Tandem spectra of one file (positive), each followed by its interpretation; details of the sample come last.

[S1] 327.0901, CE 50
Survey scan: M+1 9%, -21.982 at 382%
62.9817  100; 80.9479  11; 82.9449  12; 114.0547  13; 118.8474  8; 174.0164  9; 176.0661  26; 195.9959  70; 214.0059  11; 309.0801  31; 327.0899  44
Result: Neutral losses: H2O to 309.0801. Fragments with one fitting formula: 114.0547 C5H8NO2+. tR 506 s.

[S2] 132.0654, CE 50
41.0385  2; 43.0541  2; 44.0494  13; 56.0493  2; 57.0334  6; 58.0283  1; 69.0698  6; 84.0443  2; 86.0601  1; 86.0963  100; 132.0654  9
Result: The ion is C5H10NO3+. Much of the strong signal is not assigned to this ion. The spectrum may be mixed. tR 507 s.

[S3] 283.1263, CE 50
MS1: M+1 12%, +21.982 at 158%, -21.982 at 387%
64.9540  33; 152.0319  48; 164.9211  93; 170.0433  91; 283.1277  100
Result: The ion is C11H20N2NaO5+. This scan alone may not settle the call. tR 506 s.

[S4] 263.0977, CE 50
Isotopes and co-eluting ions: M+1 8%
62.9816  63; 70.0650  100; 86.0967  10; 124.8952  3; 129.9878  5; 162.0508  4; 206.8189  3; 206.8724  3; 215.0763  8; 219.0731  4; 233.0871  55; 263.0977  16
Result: Neutral losses: CH2O to 233.0871. Fragments with one fitting formula: 70.0650 C4H8N+. tR 506 s.

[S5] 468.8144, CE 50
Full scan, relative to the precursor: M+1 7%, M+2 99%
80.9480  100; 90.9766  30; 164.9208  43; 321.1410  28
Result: Reads as inorganic or metal-containing ion. This scan alone may not settle the call. (p = 0.78). tR 507 s.

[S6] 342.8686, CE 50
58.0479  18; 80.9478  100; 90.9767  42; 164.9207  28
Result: Likely salt cluster ion: C3H3O6Cl2Na6+. (p = 0.94). tR 506 s.

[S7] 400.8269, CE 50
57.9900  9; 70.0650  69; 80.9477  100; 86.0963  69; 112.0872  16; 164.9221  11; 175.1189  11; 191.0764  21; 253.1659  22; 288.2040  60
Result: Reads as inorganic or metal-containing ion. This scan alone may not settle the call. (p = 0.78) The spectrum may be mixed. tR 507 s.

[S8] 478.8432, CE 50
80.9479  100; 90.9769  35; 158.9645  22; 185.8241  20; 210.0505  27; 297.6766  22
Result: Reads as inorganic or metal-containing ion. (p = 0.80). tR 506 s.

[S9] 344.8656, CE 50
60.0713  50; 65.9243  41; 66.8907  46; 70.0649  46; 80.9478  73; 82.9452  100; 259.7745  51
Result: Reads as inorganic or metal-containing ion. This scan alone may not settle the call. (p = 0.78). tR 507 s.

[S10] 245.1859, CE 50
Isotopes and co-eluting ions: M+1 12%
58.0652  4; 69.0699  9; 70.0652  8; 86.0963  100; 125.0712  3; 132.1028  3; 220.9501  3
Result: Tentatively H-Leu-Ile-OH, CCC(C)C(NC(=O)C(N)CC(C)C)C(=O)O or a related isomer (C12H24N2O3, [M+H]+). (p = 0.57). tR 506 s.
Peaks: m/z 69.0699 C5H9+; m/z 70.0652 C4H8N+; m/z 86.0963 C5H12N+

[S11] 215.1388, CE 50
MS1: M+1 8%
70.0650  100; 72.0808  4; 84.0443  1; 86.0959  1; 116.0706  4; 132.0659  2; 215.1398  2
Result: Likely H-Pro-Val-OH, CC(C)C(NC(=O)C1CCCN1)C(=O)O or a close isomer (C10H18N2O3, [M+H]+). Class: Carboxylic acids and derivatives. (p = 0.78). tR 507 s.
Candidates for C10H18N2O3 [M+H]+, with the chance of each: H-Pro-Val-OH, CC(C)C(NC(=O)C1CCCN1)C(=O)O: 0.78; other: 0.22
Peaks: m/z 70.0650 C4H8N+; m/z 72.0808 C4H10N+; m/z 215.1398 C10H19N2O3+ (precursor)

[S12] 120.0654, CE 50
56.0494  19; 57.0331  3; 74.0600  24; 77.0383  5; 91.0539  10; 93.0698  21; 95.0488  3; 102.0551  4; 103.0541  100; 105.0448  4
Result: The ion is C4H10NO3+. The spectrum may be mixed. tR 507 s.

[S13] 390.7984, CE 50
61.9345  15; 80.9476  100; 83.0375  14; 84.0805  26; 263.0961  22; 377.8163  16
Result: Reads as inorganic or metal-containing ion. This scan alone may not settle the call. (p = 0.78). tR 508 s.

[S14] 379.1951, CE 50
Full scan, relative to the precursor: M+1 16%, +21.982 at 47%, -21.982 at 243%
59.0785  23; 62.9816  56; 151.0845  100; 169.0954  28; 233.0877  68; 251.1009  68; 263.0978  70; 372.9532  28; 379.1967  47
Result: Ion C16H28N4NaO5+, likely [M+Na]+ of C16H28N4O5; structure open. This scan alone may not settle the call. (p = 0.79). tR 507 s.
Candidates for C16H28N4O5 [M+Na]+, with the chance of each: PyroGlu-Val-Lys, CC(C)C(NC(=O)C1CCC(=O)N1)C(=O)NC(CCCCN)C(=O)O: 0.19; CC(C)C1NC(=O)C(CCC(=O)NC(CCCCN)C(=O)O)NC1=O (in silico): 0.03; other: 0.78
Peaks: m/z 151.0845 C6H12N2NaO+; m/z 169.0954 C6H14N2NaO2+; m/z 233.0877 C7H13N4O5+; m/z 251.1009 C10H16N2NaO4+; m/z 379.1967 C16H28N4NaO5+ (precursor)

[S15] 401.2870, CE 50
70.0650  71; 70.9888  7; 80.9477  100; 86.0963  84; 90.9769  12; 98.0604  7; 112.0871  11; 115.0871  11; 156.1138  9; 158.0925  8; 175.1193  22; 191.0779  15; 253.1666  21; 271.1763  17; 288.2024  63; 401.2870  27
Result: The ion is C18H37N6O4+. Class: Polypeptides. (p = 0.99) The spectrum may be mixed. tR 506 s.
Peaks: m/z 70.0650 C4H8N+; m/z 86.0963 C5H12N+; m/z 98.0604 C5H8NO+; m/z 112.0871 C5H10N3+; m/z 115.0871 C5H11N2O+; m/z 156.1138 C7H14N3O+; m/z 158.0925 C6H12N3O2+; m/z 175.1193 C6H15N4O2+; m/z 191.0779 C5H11N4O4+; m/z 253.1666 C14H23NO3+•; m/z 271.1763 C12H23N4O3+; m/z 288.2024 C12H26N5O3+; m/z 401.2870 C18H37N6O4+ (precursor)

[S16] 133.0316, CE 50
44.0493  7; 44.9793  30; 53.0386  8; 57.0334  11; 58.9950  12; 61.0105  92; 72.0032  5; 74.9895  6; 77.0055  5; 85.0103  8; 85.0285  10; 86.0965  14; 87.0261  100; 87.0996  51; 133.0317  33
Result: Neutral losses: CH2O2 to 87.0261. Fragments with one fitting formula: 85.0285 C4H5O2+, 57.0334 C3H5O+, 53.0386 C4H5+. The spectrum may be mixed. tR 508 s.

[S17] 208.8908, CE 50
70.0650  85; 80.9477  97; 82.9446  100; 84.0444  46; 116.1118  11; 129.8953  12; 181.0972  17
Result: Unassigned. tR 506 s.

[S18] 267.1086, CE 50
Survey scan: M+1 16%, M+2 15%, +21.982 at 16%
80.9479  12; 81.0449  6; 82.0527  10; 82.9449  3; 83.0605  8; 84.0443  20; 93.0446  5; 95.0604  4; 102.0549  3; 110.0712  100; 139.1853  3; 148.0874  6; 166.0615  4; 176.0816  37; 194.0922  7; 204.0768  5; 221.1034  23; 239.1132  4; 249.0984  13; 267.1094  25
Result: Tentatively O=C1CCC(C(=O)NC(Cc2cnc[nH]2)C(=O)O)N1 or a related isomer (C11H14N4O4, [M+H]+). (p = 0.52). tR 508 s.
Candidates for C11H14N4O4 [M+H]+, with the chance of each: O=C1CCC(C(=O)NC(Cc2cnc[nH]2)C(=O)O)N1: 0.36; other: 0.64
Peaks: m/z 81.0449 C4H5N2+; m/z 83.0605 C4H7N2+; m/z 84.0443 C4H6NO+; m/z 93.0446 C5H5N2+; m/z 95.0604 C5H7N2+; m/z 110.0712 C5H8N3+; m/z 148.0874 C8H10N3+; m/z 166.0615 C7H8N3O2+; m/z 176.0816 C9H10N3O+ loss of C2H5NO3; m/z 194.0922 C9H12N3O2+ loss of C2H3NO2; m/z 204.0768 C10H10N3O2+ loss of CH5NO2; m/z 221.1034 C10H13N4O2+ loss of CH2O2; m/z 239.1132 C10H15N4O3+ loss of CO; m/z 249.0984 C11H13N4O3+ loss of H2O; m/z 267.1094 C11H15N4O4+ (precursor)

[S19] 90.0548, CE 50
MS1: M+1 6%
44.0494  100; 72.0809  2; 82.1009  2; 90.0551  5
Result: [M+H]+ of C3H7NO2; best candidate, uncertain: Alanine, CC(N)C(=O)O. Class: Carboxylic acids and derivatives. (p = 0.51). tR 507 s.
Candidates for C3H7NO2 [M+H]+, with the chance of each: Alanine, CC(N)C(=O)O: 0.51; Sarcosine, CNCC(=O)O: 0.13; other: 0.36
Peaks: m/z 44.0494 C2H6N+ loss of CH2O2; m/z 90.0551 C3H8NO2+ (precursor)

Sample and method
MS platform: Thermo Orbitrap Exploris 240
Sample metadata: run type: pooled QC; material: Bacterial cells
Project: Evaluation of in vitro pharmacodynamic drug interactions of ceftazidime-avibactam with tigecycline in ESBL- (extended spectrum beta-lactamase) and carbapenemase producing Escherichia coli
